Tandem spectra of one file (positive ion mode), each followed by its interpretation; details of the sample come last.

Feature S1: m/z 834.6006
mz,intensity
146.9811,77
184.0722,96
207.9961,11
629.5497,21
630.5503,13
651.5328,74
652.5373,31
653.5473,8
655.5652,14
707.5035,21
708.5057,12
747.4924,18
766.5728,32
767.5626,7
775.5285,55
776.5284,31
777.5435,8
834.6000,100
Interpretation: Likely the lipid PC 40:6 (C48H84NO8P, [M+H]+). A better scan would help confirm this. (p = 0.90). It comes off at 614 s.
Peak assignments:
  834.6000 C48H85NO8P+ precursor
  777.5435 C45H78O8P+
  775.5285 C45H76O8P+
  766.5728 C44H81NO7P+
  707.5035 C41H72O7P+
  655.5652 C43H75O4+
  653.5473 C36H78O7P+
  629.5497 C41H73O4+

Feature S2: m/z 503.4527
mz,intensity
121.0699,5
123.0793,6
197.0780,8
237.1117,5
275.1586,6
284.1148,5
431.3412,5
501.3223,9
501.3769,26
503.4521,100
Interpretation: Best ion formula, uncertain: C30H60N2NaO2+. Another ion of the same compound would help confirm this. It comes off at 643 s.

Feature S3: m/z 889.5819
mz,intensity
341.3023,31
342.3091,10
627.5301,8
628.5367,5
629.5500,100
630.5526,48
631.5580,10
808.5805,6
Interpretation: A weak lead: PI 38:3, C47H85O13P, [M+H]+. (p = 0.57). It comes off at 550 s.
Peak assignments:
  629.5500 C41H73O4+

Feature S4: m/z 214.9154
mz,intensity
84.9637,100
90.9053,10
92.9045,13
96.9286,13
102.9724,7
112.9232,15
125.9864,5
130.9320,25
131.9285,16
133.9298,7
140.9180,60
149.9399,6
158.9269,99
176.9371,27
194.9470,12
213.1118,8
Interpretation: Likely inorganic or metal-containing ion. (p = 0.80). It comes off at 800 s.

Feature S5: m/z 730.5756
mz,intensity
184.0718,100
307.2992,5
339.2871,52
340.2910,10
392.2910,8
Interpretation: Best ion formula, uncertain: C41H81NO7P+. A better scan would help confirm this. It comes off at 566 s.

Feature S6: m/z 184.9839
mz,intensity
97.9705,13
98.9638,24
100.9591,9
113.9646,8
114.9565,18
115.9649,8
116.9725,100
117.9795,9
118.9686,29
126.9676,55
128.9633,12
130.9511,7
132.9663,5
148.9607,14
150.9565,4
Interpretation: Likely inorganic or metal-containing ion. (p = 0.80). It comes off at 796 s.

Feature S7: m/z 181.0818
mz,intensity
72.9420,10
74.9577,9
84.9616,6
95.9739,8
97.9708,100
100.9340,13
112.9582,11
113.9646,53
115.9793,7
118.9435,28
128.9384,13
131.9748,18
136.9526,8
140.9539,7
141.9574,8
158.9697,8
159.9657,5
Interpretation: Likely inorganic or metal-containing ion. (p = 0.80). It comes off at 823 s.

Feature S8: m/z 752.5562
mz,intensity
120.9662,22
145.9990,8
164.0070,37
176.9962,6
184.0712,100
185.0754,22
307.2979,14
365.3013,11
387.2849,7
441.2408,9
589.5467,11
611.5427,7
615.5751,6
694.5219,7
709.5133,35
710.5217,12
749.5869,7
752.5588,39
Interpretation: Best ion formula, uncertain: C41H80NNaO7P+. (p = 0.69). It comes off at 620 s.
Peak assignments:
  752.5588 C41H80NNaO7P+ precursor
  709.5133 C39H75NaO7P+
  365.3013 C21H42NaO3+
  307.2979 C19H40NaO+

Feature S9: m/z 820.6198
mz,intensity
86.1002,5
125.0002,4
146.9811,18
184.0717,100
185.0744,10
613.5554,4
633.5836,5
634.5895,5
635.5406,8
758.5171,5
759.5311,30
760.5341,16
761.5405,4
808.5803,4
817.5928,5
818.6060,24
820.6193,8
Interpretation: Best ion formula, uncertain: C48H87NO7P+. Another ion of the same compound would help confirm this. It comes off at 544 s.

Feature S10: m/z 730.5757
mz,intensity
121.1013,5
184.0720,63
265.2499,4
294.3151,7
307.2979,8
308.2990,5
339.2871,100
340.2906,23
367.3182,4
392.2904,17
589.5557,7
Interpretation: The ion is C41H81NO7P+. A better scan would help confirm this. It comes off at 597 s.

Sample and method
MS platform: maXis
This injection: blank or medium control
Extract: ethanol
Method: C18 RP-UPLC, Bruker maXis Impact QTOF
Material: food
Project: ONR - Human Diet - QTOF
